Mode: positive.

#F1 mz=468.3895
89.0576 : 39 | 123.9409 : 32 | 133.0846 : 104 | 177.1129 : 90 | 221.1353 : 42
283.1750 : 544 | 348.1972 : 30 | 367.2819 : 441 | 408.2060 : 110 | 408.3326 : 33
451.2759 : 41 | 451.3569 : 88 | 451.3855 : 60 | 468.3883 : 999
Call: [M+NH4]+ of C24H50O7; a weak lead is Hexaethylene glycol monododecyl ether, CCCCCCCCCCCCOCCOCCOCCOCCOCCOCCO or something close to it. RT 3.1 min.

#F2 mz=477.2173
59.0654 : 28 | 117.0106 : 50 | 147.0195 : 49 [C5H8O3P+] | 165.0311 : 132 [C5H10O4P+] | 183.0405 : 269
198.9913 : 28 | 215.0810 : 29 | 229.0025 : 557 [C5H11O6P2+] | 357.0026 : 23 | 369.3445 : 24
379.1038 : 135 | 417.1574 : 87 [C19H31O6P2+ (C3H8O lost)] | 435.1711 : 999 [C19H33O7P2+ (C3H6 lost)] | 477.2188 : 648 [precursor]
Call: Ion formula probably C22H39O7P2+. Likely class: Benzene and substituted derivatives. RT 4.0 min.

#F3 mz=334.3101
81.0715 : 57 | 88.1147 : 37 | 95.0876 : 72 | 109.1004 : 44 [C8H13+] | 121.1012 : 56 [C9H13+]
135.1186 : 53 | 137.1318 : 45 [C10H17+ (C12H23NO lost)] | 175.1451 : 41 | 226.2105 : 42 | 264.2314 : 43 [C17H30NO+ (C5H10 lost)]
299.2227 : 51 | 299.2815 : 64 | 317.2840 : 402 [C22H37O+ (NH3 lost)] | 334.3120 : 999 [precursor]
Call: Ion formula probably C22H40NO+. RT 3.5 min.

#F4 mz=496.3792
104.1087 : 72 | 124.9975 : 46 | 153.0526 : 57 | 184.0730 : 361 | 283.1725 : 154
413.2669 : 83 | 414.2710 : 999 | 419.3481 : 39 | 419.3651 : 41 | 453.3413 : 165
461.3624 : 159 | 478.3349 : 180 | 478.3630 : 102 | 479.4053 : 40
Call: Ion formula probably C25H55NO6P+. This scan alone may not settle the call. RT 3.9 min.

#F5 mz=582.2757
223.0523 : 57 [C11H12O3P+] | 279.1176 : 43 [C22H15+] | 335.1760 : 25 | 397.0620 : 21 | 453.1276 : 92 [C21H27O7P2+ (C8H19N lost)]
509.1875 : 230 [C25H35O7P2+ (C4H11N lost)] | 565.2472 : 999 [C29H43O7P2+ (NH3 lost)] | 582.2727 : 146 [precursor]
Call: Ion formula probably C29H46NO7P2+. RT 3.4 min.

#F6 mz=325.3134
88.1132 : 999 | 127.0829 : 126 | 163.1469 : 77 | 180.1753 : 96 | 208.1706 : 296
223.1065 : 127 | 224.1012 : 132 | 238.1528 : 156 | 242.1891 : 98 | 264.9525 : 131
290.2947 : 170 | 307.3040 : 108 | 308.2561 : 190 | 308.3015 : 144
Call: Losses from the precursor: H2O to 307.3040. Low-mass fragments fit 88.1132 C5H14N+. RT 4.0 min.

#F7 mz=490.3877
83.0850 : 56 [C6H11+] | 100.1132 : 620 [C6H14N+] | 149.0251 : 43 [C8H5O3+] | 309.2461 : 37 | 310.2513 : 61
369.2818 : 27 | 369.3098 : 30 | 370.2670 : 27 | 391.2855 : 21 | 430.2946 : 72
430.3385 : 22 | 430.3663 : 36 [C28H48NO2+ (C2H4O2 lost)] | 488.8495 : 23 | 490.3885 : 999 [precursor]
Call: Ion formula probably C30H52NO4+. RT 3.1 min.

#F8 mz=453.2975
127.0156 : 51 [C2H8O4P+] | 165.0315 : 48 [C5H10O4P+] | 327.2901 : 999 [C20H39O3+ (C2H7O4P lost)] | 435.2859 : 688 [C22H44O6P+ (H2O lost)]
Call: Ion C22H46O7P+, likely [M+H]+ of C22H45O7P; structure open. Likely class: Glycerophospholipids. RT 3.2 min.
Possible structures for C22H45O7P [M+H]+ (probability): CCCCCCCCCCCCCCCCC(=O)OCC(O)COP(=O)(OC)OC (in silico), p=0.15 | not listed, p=0.85

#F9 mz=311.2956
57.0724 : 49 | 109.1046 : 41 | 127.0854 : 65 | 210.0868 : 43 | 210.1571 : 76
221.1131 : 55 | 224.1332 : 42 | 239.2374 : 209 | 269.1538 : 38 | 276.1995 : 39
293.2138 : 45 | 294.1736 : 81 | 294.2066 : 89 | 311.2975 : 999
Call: Ion formula probably C20H39O2+. RT 3.9 min.

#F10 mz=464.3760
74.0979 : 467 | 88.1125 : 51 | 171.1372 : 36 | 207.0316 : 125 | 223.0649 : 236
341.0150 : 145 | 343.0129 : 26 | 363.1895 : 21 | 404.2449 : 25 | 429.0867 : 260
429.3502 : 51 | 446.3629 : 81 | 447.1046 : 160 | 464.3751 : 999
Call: Reads as siloxane background ion. RT 3.4 min.

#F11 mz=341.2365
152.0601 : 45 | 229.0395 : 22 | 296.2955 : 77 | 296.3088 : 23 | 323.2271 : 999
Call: Likely calcium adduct ion: CaC18H37O3+. RT 3.1 min.

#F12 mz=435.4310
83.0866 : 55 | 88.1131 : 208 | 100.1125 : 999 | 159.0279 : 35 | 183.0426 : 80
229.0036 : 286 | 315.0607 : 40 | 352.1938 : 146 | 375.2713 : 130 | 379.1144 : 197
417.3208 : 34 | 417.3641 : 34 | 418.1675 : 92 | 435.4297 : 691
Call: Low-mass fragments fit 100.1125 C6H14N+, 88.1131 C5H14N+, 83.0866 C6H11+. Tentative formulas, best first: C28H55N2O+ 0.16. RT 3.9 min.

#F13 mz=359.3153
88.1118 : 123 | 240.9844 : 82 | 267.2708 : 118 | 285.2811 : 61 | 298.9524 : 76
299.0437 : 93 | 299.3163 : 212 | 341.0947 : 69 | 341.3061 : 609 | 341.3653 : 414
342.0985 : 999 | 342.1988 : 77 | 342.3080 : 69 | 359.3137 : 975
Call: Ion formula C21H43O4+; adduct and structure open. This scan alone may not settle the call. RT 3.7 min.

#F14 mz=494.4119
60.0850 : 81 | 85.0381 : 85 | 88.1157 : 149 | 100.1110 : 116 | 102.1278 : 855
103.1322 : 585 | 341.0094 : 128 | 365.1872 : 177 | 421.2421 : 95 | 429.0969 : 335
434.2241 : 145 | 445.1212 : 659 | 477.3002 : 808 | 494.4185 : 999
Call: Low-mass fragments fit 102.1278 C6H16N+, 100.1110 C6H14N+. RT 3.4 min.

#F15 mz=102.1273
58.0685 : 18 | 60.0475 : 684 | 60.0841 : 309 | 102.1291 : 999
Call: Ion formula probably C6H16N+. RT 3.4 min.

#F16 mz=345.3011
57.0729 : 56 | 71.0875 : 46 | 81.0713 : 29 | 85.1021 : 34 | 95.0868 : 51 [C7H11+]
109.1025 : 30 | 181.0152 : 54 | 253.2532 : 220 [C17H33O+ (C3H8O3 lost)] | 262.9825 : 30 | 271.2650 : 60 [C17H35O2+ (C3H6O2 lost)]
327.2900 : 999 [C20H39O3+ (H2O lost)] | 328.0109 : 43 | 328.0825 : 265 | 345.3010 : 364 [precursor]
Call: A weak lead: MG 17:0, C20H40O4, [M+H]+. RT 3.2 min.

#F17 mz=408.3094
71.0874 : 31 | 113.1328 : 31 | 149.0232 : 999 [C8H5O3+] | 167.0336 : 143 [C8H7O4+] | 261.1487 : 32
279.1589 : 108 [C16H23O4+ (C8H19N lost)] | 391.2851 : 603 [C24H39O4+ (NH3 lost)] | 408.3087 : 22 [precursor]
Call: Ion C24H42NO4+, likely [M+NH4]+ of C24H38O4; structure open. Likely class: Benzene and substituted derivatives. RT 3.4 min.
Possible structures for C24H38O4 [M+NH4]+ (probability): Bis(2-ethylhexyl) terephthalate, CCCCC(CC)COC(=O)c1ccc(C(=O)OCC(CC)CCCC)cc1, p=0.30 | bis(2-ethylhexyl) benzene-1,3-dicarboxylate, CCCCC(CC)COC(=O)c1cccc(C(=O)OCC(CC)CCCC)c1, p=0.09 | dioctyl benzene-1,4-dicarboxylate, CCCCCCCCOC(=O)c1ccc(C(=O)OCCCCCCCC)cc1, p=0.06 | bis(6-methylheptyl) benzene-1,3-dicarboxylate, CC(C)CCCCCOC(=O)c1cccc(C(=O)OCCCCCC(C)C)c1, p=0.04 | dioctyl benzene-1,3-dicarboxylate, CCCCCCCCOC(=O)c1cccc(C(=O)OCCCCCCCC)c1, p=0.04 | not listed, p=0.47

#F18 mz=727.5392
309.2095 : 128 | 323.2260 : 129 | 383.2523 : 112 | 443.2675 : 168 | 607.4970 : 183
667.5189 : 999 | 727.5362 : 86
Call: Losses from the precursor: C2H4O2 to 667.5189. Tentative formulas, best first: C40H76N2O7P+ 0.10. RT 3.2 min.

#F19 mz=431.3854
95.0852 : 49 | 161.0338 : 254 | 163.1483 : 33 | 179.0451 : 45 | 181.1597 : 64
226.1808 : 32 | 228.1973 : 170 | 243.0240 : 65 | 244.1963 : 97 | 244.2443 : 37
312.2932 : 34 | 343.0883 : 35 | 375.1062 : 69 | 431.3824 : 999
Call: Low-mass fragments fit 163.1483 C12H19+. RT 3.3 min.

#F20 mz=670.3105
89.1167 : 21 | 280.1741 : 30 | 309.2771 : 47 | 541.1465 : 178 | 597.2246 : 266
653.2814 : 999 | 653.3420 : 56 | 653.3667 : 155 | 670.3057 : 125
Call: Tentative formulas, best first: C36H45N3NaO8+ 0.13. RT 3.7 min.

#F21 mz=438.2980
89.0578 : 39 | 112.9997 : 137 [CH6O4P+] | 133.0839 : 43 | 149.0273 : 40 | 169.0252 : 796 [C4H10O5P+]
239.1519 : 179 | 268.1585 : 34 | 317.9488 : 33 | 378.2097 : 63 | 392.2822 : 37
393.2837 : 37 | 421.2752 : 999 [C21H42O6P+ (NH3 lost)] | 421.3589 : 177 | 438.2923 : 245
Call: Ion formula probably C21H45NO6P+. This spectrum alone may not be enough to confirm it. RT 3.3 min.

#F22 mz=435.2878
109.0046 : 42 [C2H6O3P+] | 127.0160 : 118 [C2H8O4P+] | 165.0324 : 126 [C5H10O4P+] | 173.0919 : 11 | 182.9564 : 13
183.0372 : 33 | 352.1980 : 36 | 354.3285 : 29 | 382.3213 : 27 | 400.3222 : 31
400.3357 : 17 | 418.3385 : 22 | 418.3633 : 13 | 435.2878 : 999 [precursor]
Call: Ion formula probably C22H44O6P+. Another ion of the same compound would help confirm this. RT 3.2 min.

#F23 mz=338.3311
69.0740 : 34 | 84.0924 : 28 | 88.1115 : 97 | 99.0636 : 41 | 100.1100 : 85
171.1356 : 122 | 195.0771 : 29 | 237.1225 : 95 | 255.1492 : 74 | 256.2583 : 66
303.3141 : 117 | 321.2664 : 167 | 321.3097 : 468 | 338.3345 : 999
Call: Low-mass fragments fit 88.1115 C5H14N+. RT 3.8 min.

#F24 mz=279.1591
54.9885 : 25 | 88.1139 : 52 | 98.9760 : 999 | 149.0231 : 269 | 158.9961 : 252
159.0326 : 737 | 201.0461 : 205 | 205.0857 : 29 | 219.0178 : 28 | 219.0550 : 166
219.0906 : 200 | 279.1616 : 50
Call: Likely calcium adduct ion: CaC10H27N2O4+. May be an in-source fragment. RT 3.3 min.

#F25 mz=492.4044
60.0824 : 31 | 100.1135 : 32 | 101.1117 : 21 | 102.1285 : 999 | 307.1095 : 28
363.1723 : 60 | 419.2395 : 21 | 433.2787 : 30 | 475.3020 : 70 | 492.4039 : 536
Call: Low-mass fragments fit 102.1285 C6H16N+. Tentative formulas, best first: C30H54NO4+ 0.46. RT 3.4 min.

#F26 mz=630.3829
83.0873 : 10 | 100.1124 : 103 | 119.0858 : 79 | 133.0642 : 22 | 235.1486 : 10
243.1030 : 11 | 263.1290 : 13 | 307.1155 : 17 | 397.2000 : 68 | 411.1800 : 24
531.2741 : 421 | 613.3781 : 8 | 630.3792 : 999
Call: Low-mass fragments fit 119.0858 C9H11+, 100.1124 C6H14N+. RT 3.5 min.

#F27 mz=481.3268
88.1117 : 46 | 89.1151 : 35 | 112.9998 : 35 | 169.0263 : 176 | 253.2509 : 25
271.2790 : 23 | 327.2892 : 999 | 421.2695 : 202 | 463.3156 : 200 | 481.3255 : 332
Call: Losses from the precursor: H2O to 463.3156. Tentative formulas, best first: C26H45N2O6+ 0.85. If right, neutral C26H44N2O6, [M+H]+. Assuming C26H45N2O6+: peaks explained: 463.3156 C26H43N2O5+, 421.2695 C23H37N2O5+, 327.2892 C20H39O3+, 169.0263 C6H5N2O4+, 88.1117 C5H14N+. RT 3.7 min.

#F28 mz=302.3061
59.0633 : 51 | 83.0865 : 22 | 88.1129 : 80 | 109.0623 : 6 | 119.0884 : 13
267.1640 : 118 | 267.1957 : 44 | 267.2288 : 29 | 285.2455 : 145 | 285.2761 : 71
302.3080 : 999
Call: Ion formula probably C18H40NO2+. RT 3.1 min.

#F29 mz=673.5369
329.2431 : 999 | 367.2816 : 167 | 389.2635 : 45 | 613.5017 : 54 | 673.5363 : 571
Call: Tentative formulas, best first: C37H73N2O8+ 0.13. RT 3.1 min.

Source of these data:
Source: Rattus norvegicus
This injection: treatment: untrained control; method: RP LC-QTOF; time: 4 week of age; sex: Male; strain: low capacity runner (LCR); material: plasma
Dataset: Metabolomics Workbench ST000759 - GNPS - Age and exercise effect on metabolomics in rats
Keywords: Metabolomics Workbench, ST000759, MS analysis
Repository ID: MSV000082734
